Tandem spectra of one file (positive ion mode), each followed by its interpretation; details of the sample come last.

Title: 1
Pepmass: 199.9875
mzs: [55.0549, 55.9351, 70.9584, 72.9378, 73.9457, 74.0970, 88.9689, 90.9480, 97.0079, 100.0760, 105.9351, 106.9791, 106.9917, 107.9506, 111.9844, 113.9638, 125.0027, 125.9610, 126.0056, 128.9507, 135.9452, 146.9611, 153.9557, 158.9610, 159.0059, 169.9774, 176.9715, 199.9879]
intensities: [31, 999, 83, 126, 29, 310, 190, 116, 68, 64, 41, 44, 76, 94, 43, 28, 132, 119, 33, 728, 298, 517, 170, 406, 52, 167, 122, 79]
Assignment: Reads as inorganic or metal-containing ion. Elutes at 7.8 min.

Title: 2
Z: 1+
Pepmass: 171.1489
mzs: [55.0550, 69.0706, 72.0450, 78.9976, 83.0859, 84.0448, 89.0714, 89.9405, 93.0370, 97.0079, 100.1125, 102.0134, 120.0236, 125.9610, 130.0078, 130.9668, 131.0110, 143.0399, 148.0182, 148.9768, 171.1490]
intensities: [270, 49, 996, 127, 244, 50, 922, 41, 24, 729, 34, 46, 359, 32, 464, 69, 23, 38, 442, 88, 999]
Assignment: Ion C9H19N2O+, likely [M+H]+ of C9H18N2O; structure open. Elutes at 7.8 min.
Peaks:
- 171.1490: C9H19N2O+ (precursor)
- 89.0714: C3H9N2O+ (loss of C6H10)
- 84.0448: C4H6NO+ (loss of C5H13N)
- 83.0859: C6H11+ (loss of C3H8N2O)
- 72.0450: C3H6NO+ (loss of C6H13N)
- 69.0706: C5H9+ (loss of C4H10N2O)
- 55.0550: C4H7+ (loss of C5H12N2O)
Chance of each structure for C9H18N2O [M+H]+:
- 0.43 3-Cyclohexyl-1,1-dimethylurea, CN(C)C(=O)NC1CCCCC1
- 0.57 something else

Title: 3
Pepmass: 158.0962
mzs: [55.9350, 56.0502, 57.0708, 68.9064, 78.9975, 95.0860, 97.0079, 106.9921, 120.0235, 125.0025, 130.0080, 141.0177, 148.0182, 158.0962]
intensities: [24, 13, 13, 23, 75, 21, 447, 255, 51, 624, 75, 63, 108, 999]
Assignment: Best ion formula, uncertain: C11H12N+. May be an in-source fragment. Much of the strong signal is not assigned to this ion. Elutes at 7.8 min.

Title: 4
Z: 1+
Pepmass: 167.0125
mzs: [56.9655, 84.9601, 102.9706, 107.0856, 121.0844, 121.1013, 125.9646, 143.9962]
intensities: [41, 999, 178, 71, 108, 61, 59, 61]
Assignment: Reads as inorganic or metal-containing ion. Elutes at 7.8 min.

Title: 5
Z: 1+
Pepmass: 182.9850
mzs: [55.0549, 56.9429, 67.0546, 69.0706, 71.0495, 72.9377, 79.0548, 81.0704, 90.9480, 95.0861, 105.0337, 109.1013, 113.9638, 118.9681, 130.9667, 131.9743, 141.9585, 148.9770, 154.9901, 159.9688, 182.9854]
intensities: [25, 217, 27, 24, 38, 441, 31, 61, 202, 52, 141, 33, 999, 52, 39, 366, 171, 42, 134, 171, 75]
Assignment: Reads as inorganic or metal-containing ion. Elutes at 7.8 min.

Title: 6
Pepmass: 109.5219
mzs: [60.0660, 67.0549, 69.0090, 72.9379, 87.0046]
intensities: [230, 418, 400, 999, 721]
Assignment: Reads as inorganic or metal-containing ion. A better scan would help confirm this. Elutes at 7.8 min.

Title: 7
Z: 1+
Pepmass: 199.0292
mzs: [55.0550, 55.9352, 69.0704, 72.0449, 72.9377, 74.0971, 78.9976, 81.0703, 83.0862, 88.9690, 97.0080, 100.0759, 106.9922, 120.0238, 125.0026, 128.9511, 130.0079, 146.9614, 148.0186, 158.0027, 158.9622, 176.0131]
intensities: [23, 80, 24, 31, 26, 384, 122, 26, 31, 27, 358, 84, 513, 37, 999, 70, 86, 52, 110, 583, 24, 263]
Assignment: Not annotated. Elutes at 7.8 min.

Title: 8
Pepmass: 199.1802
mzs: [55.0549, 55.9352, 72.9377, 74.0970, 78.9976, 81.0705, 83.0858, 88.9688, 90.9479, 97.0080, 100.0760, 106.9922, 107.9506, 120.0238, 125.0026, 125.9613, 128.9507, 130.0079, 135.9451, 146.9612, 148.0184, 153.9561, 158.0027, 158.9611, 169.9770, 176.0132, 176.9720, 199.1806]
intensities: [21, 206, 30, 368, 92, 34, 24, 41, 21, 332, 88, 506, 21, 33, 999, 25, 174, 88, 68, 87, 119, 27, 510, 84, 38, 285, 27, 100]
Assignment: Best ion formula, uncertain: C11H23N2O+. A better scan would help confirm this. Much of the strong signal is not assigned to this ion. Elutes at 7.8 min.

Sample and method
Acquired on: Q Exactive
Preparation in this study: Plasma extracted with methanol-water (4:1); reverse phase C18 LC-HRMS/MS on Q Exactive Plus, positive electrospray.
Run type: pooled QC
Method: C18 positive, Q Exactive Plus
Project: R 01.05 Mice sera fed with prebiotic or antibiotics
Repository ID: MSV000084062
